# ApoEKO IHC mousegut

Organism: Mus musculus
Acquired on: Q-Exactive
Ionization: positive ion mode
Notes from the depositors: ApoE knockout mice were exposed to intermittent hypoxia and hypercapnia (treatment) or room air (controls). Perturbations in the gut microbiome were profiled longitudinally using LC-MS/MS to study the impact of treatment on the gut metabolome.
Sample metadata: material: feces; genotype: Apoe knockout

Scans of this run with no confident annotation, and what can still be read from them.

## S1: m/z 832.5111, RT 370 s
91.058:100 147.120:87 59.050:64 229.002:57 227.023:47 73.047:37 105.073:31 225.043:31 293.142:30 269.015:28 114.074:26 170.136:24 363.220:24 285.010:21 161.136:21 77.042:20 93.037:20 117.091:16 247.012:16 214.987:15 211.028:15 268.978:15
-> Fragments with one fitting formula: 117.091 C6H13O2+, 59.050 C3H7O+. Formula: undetermined. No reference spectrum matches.

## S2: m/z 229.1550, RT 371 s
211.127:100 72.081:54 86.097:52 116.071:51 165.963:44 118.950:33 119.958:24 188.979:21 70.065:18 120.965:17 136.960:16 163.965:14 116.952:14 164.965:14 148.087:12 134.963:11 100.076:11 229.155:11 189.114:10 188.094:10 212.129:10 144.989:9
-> Ion formula probably C11H21N2O3+. Much of the strong signal is not assigned to this ion.

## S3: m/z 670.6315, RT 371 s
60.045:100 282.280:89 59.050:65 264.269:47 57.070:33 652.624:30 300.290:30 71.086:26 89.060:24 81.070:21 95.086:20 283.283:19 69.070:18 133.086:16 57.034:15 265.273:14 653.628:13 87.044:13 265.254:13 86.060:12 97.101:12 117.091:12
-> Fragments with one fitting formula: 133.086 C6H13O3+, 117.091 C6H13O2+, 97.101 C7H13+, 95.086 C7H11+, 89.060 C4H9O2+, 87.044 C4H7O2+, 86.060 C4H8NO+, 81.070 C6H9+, 71.086 C5H11+, 69.070 C5H9+, 60.045 C2H6NO+, 59.050 C3H7O+, 57.070 C4H9+, 57.034 C3H5O+. Possible markers: 133.086 (polyethylene glycol unit), 89.060 (polyethylene glycol unit). Formula: undetermined. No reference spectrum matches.
